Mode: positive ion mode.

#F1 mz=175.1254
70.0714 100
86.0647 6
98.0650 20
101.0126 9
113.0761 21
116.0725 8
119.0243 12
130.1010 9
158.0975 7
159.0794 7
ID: No formula scored well. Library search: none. RT 0.3 min.

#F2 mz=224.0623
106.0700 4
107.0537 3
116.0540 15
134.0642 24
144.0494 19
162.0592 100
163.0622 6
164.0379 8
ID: No formula scored well. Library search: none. RT 1.0 min.

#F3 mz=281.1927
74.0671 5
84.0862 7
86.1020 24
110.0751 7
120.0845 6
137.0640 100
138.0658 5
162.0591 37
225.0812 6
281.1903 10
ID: Formula candidates: C12H29N2O3S+ 0.09. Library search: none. RT 2.9 min.

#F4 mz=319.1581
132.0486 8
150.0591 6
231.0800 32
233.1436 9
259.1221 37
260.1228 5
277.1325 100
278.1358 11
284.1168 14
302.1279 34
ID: No formula scored well. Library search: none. RT 3.0 min.

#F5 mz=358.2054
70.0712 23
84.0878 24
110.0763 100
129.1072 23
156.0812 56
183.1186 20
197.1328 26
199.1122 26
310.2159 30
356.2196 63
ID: Tentative composition C21H28NO4+. A better scan would help confirm this. Some main peaks are unassigned, so the spectrum may be mixed. RT 3.0 min.

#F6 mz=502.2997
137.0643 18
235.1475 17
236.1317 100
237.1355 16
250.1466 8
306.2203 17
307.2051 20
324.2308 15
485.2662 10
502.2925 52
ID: Formula candidates: C29H44NO4S+ 0.18. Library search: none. RT 3.6 min.

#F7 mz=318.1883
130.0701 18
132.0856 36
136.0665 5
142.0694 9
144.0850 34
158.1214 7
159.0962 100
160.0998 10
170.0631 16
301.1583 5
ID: Formula candidates: C14H28N3O3S+ 0.44. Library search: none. RT 3.7 min.

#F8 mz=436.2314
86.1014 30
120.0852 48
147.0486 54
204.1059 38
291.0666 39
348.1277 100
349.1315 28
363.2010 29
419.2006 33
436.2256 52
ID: No formula scored well. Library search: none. RT 3.8 min.

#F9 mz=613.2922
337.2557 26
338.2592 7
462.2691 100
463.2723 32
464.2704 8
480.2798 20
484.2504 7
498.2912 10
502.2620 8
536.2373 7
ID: Ion C26H49N2O10S2+, likely [M+NH4]+ of C26H45NO10S2; structure open. RT 4.2 min.
Assigned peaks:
  498.2912: C23H48NO6S2+
  536.2373: C24H42NO8S2+
Structure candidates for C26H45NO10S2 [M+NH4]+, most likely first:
  3-Sulfocholyltaurine, CC(CCC(=O)NCCS(=O)(=O)O)C1CCC2C3C(O)CC4CC(OS(=O)(=O)O)CCC4(C)C3CC(O)C12C, p=0.42
  CC(CCC(=O)NCCS(=O)(=O)O)C1CCC2C3C(OS(=O)(=O)O)CC4CC(O)CCC4(C)C3CC(O)C12C, p=0.06
  none of these, p=0.52

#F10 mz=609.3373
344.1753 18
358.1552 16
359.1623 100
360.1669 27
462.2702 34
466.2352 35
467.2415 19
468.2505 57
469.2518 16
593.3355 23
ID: Ion C33H45N4O7+, likely [M+H]+ of C33H44N4O7; structure open. A better scan would help confirm this. RT 4.3 min.
Assigned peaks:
  358.1552: C22H20N3O2+
  359.1623: C19H23N2O5+
  466.2352: C26H32N3O5+
  467.2415: C28H35O6+
  468.2505: C26H34N3O5+

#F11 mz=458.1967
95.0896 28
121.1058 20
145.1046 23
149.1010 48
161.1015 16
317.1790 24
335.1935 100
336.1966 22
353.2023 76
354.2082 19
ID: Mass differences fit C2H8NO4P to 317.1790. No formula scored well. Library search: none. RT 5.3 min.

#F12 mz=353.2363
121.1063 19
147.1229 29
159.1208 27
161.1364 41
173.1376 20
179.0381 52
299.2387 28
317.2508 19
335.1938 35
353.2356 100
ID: Tentative composition C20H33O5+. Some main peaks are unassigned, so the spectrum may be mixed. RT 5.4 min.

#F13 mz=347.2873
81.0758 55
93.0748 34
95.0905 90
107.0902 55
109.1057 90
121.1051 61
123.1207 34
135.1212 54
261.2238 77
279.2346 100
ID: No formula scored well. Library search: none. RT 5.6 min.

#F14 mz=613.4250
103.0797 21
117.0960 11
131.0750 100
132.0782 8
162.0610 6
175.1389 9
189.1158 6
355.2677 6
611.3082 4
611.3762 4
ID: Tentative composition C30H61O12+. A better scan would help confirm this. Some main peaks are unassigned, so the spectrum may be mixed. RT 5.9 min.

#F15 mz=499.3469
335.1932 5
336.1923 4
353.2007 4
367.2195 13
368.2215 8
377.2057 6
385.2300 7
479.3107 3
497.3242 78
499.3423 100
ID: Tentative composition C29H48NaO5+. A better scan would help confirm this. RT 6.1 min.

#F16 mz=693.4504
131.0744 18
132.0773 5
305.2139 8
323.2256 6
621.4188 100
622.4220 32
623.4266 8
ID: [M+Na]+ of C33H66O13; probably CCCCCCCCCCOCCOCCOCCOCCOCCOCCOCCOCCOCCOCCOCCC(=O)O or a near isomer. RT 6.1 min.
Assigned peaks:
  305.2139: C19H29O3+
  323.2256: C19H31O4+

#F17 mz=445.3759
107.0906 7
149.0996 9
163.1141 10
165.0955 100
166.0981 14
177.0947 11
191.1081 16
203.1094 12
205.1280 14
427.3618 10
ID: Formula candidates: C26H53O3S+ 0.11. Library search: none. RT 8.4 min.

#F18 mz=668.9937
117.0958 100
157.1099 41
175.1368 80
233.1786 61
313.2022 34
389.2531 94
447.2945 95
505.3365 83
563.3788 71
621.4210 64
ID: No formula scored well. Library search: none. RT 8.8 min.

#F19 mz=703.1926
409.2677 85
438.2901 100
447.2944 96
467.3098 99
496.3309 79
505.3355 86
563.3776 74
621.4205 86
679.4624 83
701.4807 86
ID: No formula scored well. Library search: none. RT 11.4 min.

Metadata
Organism: Mus musculus
Mass spectrometer: impact
Sample: extract: 50% methanol; time: day 17 post-infection; infection phase: post; latitude and longitude as deposited: 32.84 N, 117.26 W; health: Chagas disease (infected); material: feces; method: LC-MS C18 positive ESI, maXis Impact; treatment: Trypanosoma cruzi infection (CL+Luc)
